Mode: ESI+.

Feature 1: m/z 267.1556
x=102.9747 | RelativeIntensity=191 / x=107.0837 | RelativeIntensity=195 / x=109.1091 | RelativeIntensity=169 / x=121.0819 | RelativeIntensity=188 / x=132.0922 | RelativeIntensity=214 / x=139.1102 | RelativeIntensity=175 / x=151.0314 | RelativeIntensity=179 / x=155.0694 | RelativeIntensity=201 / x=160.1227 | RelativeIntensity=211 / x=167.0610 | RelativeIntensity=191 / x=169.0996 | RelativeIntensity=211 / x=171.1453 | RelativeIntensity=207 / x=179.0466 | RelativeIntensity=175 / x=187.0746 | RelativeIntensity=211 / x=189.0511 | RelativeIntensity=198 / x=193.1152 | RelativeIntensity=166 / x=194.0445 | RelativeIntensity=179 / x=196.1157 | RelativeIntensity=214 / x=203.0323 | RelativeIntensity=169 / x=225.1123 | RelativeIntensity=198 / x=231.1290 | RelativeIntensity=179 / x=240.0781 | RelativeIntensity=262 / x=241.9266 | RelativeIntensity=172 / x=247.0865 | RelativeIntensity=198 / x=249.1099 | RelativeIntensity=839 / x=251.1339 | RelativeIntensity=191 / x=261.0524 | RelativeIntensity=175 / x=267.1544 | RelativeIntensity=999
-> Best ion formula, uncertain: C13H24NaO4+. This ion alone may not settle the call. Much of the strong signal is not assigned to this ion. Eluted at 2.9 min.

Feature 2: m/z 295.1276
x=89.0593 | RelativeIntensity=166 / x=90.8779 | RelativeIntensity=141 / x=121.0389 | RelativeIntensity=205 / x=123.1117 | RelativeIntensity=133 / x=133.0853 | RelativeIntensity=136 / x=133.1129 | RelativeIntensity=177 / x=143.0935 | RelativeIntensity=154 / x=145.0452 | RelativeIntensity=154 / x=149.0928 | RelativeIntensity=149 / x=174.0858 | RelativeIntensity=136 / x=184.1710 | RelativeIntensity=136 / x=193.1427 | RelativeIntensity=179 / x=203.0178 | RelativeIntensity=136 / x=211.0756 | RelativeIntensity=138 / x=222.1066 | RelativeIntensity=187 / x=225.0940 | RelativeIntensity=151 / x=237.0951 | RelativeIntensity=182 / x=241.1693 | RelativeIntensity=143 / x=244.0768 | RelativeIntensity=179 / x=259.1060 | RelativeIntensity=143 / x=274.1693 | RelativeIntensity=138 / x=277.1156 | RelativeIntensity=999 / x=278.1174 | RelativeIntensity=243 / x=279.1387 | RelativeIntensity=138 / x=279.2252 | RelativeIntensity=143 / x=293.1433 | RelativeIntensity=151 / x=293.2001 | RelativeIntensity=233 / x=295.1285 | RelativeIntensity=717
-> Mass differences fit 2 H2O to 259.1060. Main product ions: 277.1156 C14H17N2O4+, 121.0389 C6H5N2O+. Best ion formula, uncertain: C14H19N2O5+. Eluted at 2.9 min.

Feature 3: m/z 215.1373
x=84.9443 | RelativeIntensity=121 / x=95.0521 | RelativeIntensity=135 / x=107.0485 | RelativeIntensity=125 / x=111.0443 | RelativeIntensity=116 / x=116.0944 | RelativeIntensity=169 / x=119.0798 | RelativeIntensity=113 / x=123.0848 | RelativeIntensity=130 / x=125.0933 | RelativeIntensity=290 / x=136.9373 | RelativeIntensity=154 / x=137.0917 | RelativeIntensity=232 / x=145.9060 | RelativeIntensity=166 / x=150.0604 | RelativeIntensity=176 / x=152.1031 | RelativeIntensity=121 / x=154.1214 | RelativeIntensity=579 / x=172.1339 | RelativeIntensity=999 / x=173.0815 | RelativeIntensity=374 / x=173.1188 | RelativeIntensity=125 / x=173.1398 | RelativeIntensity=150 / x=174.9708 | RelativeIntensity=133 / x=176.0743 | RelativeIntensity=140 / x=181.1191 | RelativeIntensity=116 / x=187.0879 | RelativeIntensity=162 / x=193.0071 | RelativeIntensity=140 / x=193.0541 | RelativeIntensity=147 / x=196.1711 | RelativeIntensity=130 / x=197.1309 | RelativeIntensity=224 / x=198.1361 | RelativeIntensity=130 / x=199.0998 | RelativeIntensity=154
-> Mass differences fit C6H6 to 137.0917. Composition C10H19N2O3+; not identified further. This scan alone may not settle the call. Eluted at 2.7 min.

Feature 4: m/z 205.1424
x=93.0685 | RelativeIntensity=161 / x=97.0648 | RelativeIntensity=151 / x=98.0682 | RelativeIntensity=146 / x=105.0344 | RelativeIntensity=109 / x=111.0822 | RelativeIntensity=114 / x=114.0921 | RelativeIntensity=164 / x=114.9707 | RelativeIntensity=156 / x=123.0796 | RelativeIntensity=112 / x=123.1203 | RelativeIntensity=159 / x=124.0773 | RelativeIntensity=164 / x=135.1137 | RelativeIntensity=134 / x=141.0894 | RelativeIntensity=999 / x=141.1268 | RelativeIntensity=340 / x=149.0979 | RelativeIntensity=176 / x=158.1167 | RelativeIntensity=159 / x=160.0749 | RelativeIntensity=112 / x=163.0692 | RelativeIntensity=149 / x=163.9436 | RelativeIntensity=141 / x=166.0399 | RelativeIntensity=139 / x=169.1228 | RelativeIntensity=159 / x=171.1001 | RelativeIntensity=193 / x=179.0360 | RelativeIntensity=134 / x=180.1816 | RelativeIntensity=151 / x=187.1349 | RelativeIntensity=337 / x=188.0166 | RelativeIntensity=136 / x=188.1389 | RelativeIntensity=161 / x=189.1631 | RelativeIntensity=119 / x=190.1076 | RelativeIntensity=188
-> Mass differences fit CH2O2 + H2O to 141.1268. Main product ions: 171.1001 C9H15O3+, 169.1228 C10H17O2+, 141.1268 C9H17O+, 123.0796 C8H11O+, 97.0648 C6H9O+, 93.0685 C7H9+. Best ion formula, uncertain: C10H21O4+. Much of the strong signal is not assigned to this ion. Eluted at 2.8 min.

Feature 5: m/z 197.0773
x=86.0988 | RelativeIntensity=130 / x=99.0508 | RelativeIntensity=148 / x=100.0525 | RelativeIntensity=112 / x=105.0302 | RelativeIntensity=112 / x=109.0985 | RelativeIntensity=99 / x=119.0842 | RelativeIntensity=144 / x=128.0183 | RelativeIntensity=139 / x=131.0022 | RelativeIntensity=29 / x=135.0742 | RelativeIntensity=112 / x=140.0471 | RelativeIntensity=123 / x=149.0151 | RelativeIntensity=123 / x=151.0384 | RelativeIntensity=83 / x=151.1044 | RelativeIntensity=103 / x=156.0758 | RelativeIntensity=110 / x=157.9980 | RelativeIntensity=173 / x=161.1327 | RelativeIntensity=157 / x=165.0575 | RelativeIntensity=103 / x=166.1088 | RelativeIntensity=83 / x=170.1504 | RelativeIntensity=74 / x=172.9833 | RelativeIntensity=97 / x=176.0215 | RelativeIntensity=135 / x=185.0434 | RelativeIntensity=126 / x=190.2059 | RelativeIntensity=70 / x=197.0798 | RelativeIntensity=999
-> Low-mass fragments fit 156.0758 C6H10N3O2+. Eluted at 2.8 min.

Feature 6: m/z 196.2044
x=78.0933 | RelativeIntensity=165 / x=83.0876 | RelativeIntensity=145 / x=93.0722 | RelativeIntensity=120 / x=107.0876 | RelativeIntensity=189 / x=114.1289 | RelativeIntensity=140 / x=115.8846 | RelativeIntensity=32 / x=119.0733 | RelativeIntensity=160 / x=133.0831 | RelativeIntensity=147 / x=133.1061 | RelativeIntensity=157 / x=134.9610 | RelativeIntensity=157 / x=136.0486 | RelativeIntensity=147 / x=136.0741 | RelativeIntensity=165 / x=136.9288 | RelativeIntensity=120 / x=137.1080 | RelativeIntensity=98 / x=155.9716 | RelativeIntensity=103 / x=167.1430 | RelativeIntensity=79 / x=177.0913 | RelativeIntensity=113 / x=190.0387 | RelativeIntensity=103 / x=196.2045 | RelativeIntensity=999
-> Best ion formula, uncertain: C13H26N+. This scan alone may not settle the call. Much of the strong signal is not assigned to this ion. Eluted at 3.0 min.

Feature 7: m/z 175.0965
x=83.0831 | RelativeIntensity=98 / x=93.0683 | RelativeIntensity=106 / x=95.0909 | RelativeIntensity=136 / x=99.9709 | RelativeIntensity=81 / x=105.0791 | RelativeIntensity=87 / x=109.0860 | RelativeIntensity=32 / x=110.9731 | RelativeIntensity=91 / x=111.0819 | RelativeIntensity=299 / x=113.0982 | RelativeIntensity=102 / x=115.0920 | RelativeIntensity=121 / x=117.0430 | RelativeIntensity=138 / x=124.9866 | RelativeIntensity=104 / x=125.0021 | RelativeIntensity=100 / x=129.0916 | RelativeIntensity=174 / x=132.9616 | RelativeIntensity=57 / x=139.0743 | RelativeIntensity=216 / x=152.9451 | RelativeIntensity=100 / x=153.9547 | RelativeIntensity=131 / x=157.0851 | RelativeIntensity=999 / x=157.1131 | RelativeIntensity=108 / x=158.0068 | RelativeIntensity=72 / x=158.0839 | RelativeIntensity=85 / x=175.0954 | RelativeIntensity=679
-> Mass differences fit H2O to 157.0851, 2 H2O to 139.0743, CH2O2 to 129.0916. Assigned ions: 157.0851 C8H13O3+, 139.0743 C8H11O2+, 129.0916 C7H13O2+. Likely formula C8H14O4 ([M+H]+, ion C8H15O4+). Eluted at 2.8 min.

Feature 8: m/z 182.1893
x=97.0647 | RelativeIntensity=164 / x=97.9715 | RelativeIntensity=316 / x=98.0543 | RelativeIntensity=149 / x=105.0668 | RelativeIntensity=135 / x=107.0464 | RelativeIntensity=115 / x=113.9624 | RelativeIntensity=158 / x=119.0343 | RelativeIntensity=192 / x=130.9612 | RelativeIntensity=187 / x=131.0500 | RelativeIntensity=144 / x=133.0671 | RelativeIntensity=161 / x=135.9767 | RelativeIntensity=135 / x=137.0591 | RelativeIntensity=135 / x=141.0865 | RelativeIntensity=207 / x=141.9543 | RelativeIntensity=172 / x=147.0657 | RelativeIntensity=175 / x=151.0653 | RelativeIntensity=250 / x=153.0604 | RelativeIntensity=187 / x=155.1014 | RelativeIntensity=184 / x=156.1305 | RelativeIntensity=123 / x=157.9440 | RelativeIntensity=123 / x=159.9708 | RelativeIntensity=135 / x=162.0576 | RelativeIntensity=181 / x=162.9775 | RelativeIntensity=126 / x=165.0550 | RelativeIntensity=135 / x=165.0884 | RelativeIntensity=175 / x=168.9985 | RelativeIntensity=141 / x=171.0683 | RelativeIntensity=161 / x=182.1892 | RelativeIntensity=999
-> Best ion formula, uncertain: C12H24N+. Much of the strong signal is not assigned to this ion. Eluted at 3.0 min.

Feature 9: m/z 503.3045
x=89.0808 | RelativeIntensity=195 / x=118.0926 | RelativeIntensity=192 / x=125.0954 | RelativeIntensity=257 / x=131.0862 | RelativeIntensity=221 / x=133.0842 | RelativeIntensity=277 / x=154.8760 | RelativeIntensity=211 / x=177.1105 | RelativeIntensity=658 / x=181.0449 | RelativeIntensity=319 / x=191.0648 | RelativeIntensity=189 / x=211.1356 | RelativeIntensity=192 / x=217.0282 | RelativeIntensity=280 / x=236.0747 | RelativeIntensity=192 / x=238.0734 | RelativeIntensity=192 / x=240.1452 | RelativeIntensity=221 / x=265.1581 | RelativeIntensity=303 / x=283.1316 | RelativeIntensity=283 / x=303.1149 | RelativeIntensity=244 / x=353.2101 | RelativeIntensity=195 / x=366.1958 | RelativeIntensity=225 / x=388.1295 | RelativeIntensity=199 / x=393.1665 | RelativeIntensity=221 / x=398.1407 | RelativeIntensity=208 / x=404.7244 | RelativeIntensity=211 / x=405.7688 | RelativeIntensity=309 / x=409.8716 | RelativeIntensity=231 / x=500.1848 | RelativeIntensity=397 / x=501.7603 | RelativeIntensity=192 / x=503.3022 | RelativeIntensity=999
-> Composition C22H47O12+; not identified further. This scan alone may not settle the call. Much of the strong signal is not assigned to this ion. Eluted at 2.9 min.

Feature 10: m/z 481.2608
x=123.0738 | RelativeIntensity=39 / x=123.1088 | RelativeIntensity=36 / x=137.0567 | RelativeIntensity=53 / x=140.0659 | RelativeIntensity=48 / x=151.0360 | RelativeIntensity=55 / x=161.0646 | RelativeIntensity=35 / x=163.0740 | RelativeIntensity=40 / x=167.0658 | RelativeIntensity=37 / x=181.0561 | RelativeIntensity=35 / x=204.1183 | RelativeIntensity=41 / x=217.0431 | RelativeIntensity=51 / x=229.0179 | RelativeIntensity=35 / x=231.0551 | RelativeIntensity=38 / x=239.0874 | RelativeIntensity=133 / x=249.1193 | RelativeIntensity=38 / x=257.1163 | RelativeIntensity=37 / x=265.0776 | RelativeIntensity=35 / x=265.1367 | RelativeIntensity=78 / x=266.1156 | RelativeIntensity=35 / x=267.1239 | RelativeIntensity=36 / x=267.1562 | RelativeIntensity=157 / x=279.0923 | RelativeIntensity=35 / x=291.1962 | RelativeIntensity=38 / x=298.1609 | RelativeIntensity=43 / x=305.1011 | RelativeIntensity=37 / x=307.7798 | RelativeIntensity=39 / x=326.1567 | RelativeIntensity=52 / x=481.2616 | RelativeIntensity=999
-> Best ion formula, uncertain: C20H42NaO11+. This ion alone may not settle the call. Eluted at 2.8 min.

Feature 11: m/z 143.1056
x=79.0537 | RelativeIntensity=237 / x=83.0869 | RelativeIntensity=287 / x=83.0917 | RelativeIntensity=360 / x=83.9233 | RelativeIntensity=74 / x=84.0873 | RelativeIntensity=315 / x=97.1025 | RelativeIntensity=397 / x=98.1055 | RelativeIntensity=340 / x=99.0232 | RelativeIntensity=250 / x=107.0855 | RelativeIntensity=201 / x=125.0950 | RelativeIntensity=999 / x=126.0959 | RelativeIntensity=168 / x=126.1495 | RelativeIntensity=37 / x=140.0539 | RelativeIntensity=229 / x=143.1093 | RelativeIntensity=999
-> Mass differences fit H2O to 125.0950, 2 H2O to 107.0855. Eluted at 2.8 min.

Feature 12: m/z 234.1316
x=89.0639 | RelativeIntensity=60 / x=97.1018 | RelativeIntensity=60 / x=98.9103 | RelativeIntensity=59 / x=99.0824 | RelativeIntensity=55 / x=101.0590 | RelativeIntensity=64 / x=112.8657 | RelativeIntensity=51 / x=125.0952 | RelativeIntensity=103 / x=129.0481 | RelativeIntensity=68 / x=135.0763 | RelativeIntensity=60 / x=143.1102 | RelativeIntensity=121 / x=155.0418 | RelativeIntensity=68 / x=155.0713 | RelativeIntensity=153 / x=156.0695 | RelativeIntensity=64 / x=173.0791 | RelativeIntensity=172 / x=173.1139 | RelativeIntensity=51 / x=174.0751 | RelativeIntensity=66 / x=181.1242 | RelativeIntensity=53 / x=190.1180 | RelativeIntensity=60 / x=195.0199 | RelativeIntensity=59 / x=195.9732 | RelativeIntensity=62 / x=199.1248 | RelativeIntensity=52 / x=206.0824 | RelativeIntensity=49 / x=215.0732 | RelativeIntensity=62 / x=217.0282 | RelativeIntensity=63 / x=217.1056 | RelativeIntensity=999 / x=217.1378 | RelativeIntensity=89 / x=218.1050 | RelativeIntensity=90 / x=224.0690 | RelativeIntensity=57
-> Mass differences fit NH3 to 217.1056. [M+NH4]+ of C10H16O5; best candidate, uncertain: Lactone G (AA-DEG), O=C1CCCCC(=O)OCCOCCO1. This scan alone may not settle the call. Eluted at 2.7 min.
Candidates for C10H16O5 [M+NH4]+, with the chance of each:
- Lactone G (AA-DEG), O=C1CCCCC(=O)OCCOCCO1, p=0.51
- 6-O-ethenyl 1-O-(2-hydroxyethyl) hexanedioate, C=COC(=O)CCCCC(=O)OCCO, p=0.04
- 6-(2-ethenoxyethoxy)-6-oxohexanoic acid, C=COCCOC(=O)CCCCC(=O)O, p=0.03
- not listed, p=0.42

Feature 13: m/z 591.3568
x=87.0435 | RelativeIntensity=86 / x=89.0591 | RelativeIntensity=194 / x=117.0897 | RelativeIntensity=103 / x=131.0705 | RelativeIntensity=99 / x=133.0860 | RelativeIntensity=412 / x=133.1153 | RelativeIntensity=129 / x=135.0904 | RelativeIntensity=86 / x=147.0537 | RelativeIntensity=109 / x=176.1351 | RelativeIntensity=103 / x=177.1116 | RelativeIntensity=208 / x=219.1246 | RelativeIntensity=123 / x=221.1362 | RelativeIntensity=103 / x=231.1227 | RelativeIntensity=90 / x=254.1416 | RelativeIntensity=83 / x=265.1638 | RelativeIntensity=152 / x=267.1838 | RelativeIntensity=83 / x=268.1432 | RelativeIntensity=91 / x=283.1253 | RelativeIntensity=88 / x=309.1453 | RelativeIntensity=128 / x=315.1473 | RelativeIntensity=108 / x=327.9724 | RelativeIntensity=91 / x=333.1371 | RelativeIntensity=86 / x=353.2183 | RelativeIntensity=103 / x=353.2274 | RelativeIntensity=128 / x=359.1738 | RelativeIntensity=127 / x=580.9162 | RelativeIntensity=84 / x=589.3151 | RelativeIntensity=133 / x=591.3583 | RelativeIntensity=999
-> Main product ions: 265.1638 C12H25O6+, 177.1116 C8H17O4+, 133.0860 C6H13O3+, 89.0591 C4H9O2+. [M+H]+ of C26H54O14, probably HO-PEG13-OH, OCCOCCOCCOCCOCCOCCOCCOCCOCCOCCOCCOCCOCCO. Eluted at 3.1 min.

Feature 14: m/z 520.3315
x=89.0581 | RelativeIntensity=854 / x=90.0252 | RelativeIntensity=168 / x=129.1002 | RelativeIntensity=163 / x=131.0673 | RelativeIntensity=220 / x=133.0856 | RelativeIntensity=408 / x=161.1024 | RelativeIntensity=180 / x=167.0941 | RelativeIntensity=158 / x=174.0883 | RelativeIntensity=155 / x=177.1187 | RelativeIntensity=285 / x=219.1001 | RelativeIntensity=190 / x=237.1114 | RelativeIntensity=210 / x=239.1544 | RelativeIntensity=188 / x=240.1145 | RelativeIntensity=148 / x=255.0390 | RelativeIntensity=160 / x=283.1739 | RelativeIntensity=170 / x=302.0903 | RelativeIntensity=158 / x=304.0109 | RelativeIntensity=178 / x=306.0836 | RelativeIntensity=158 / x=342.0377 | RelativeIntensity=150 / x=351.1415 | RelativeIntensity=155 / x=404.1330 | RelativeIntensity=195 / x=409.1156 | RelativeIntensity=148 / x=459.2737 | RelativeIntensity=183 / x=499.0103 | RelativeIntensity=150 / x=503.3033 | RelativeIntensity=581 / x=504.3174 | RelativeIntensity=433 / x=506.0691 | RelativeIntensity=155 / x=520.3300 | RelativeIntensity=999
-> Mass differences fit NH3 to 503.3033. Assigned ions: 503.3033 C22H47O12+, 283.1739 C12H27O7+, 237.1114 C13H17O4+, 219.1001 C13H15O3+, 133.0856 C6H13O3+. Best ion formula, uncertain: C22H50NO12+. Much of the strong signal is not assigned to this ion. Eluted at 2.9 min.

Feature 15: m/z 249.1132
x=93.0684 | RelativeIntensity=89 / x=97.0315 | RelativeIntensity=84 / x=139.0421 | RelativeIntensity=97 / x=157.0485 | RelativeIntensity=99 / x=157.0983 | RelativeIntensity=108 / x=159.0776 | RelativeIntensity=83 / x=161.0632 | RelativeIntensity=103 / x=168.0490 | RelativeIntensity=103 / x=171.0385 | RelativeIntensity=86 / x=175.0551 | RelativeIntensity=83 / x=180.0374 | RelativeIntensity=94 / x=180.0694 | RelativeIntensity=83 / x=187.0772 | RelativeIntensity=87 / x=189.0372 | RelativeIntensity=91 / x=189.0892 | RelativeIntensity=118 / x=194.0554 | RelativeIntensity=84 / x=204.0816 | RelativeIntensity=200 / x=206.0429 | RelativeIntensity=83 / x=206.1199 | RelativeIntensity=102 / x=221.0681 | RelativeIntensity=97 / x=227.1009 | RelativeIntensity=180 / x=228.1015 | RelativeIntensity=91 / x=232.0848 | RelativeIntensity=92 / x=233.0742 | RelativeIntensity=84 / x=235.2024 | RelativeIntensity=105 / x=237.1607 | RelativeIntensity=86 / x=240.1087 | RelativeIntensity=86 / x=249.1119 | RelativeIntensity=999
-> Best ion formula, uncertain: C14H17O4+. This scan alone may not settle the call. Eluted at 2.8 min.

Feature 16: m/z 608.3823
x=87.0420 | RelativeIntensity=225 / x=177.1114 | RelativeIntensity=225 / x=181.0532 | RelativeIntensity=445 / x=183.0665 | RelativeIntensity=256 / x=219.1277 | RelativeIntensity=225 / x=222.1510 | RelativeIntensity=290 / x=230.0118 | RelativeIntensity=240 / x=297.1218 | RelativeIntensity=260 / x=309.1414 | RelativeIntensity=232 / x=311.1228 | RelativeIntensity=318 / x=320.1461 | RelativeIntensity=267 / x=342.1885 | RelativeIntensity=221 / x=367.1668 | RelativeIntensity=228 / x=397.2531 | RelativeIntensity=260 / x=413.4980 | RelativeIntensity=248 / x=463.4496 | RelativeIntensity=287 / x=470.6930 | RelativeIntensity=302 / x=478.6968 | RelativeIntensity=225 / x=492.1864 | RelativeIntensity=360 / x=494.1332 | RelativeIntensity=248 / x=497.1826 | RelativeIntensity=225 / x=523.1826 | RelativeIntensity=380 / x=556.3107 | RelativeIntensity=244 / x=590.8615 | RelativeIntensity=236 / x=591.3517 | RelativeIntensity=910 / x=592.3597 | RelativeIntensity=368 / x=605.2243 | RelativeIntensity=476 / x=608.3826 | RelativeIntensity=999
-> Composition C26H58NO14+; not identified further. This scan alone may not settle the call. Eluted at 3.0 min.

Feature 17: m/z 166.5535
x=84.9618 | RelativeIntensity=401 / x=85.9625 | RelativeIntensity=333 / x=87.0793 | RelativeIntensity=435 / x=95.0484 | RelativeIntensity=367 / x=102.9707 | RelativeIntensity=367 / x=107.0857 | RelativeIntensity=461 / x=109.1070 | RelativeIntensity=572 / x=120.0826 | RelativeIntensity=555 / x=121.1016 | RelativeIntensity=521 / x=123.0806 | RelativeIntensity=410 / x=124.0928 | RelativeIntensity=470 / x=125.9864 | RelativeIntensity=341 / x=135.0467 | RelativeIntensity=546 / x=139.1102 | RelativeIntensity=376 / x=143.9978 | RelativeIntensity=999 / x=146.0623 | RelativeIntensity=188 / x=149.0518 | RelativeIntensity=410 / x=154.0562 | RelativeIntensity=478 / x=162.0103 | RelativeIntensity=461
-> Not annotated. Eluted at 2.9 min.

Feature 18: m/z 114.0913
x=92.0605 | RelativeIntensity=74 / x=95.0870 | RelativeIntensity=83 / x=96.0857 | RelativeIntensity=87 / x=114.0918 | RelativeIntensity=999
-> Best ion formula, uncertain: C6H12NO+. Eluted at 2.8 min.

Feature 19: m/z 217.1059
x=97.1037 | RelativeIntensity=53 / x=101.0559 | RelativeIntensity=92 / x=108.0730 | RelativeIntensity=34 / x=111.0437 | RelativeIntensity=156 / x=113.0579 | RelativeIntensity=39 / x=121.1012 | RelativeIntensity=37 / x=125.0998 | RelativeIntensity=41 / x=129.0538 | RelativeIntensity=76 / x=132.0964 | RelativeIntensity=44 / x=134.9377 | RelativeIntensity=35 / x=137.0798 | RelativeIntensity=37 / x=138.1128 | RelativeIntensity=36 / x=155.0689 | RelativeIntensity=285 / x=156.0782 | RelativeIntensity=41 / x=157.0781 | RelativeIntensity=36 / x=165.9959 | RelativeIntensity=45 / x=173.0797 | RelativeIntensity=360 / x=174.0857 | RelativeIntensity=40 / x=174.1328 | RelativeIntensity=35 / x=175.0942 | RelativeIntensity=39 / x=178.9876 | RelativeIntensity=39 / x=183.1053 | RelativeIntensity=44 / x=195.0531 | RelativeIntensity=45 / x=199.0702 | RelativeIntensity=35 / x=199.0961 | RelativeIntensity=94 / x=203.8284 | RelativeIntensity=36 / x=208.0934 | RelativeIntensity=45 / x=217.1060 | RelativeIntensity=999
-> Mass differences fit H2O to 199.0961. Fragments: 199.0961 C9H12N4Na+, 175.0942 C7H12N4Na+, 173.0797 C7H10N4Na+, 137.0798 C4H10N4Na+. [M+Na]+ of C9H14N4O; best candidate, uncertain: Azimexon, CC(C)(N1CC1C#N)N1CC1C(N)=O. Eluted at 2.8 min.

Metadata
Organism or sample type: Homo sapiens
Mass spectrometer: maXis
Preparation in this study: Moist swabs (50% ethanol) extracted in ethanol-water 1:1; reverse phase C18 LC, positive electrospray on a maXis Impact HD QTOF; amitriptyline as internal standard.
Material: skin swab, index finger
Clinical group: healthy
Method: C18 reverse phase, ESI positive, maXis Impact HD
Extract: ethanol-water (1:1)
Dataset: Forensic study, swabs of hands and objects, 80 volunteers.
Tags: Forensic, Objects, Human habitat, Hands, Skin, Swab
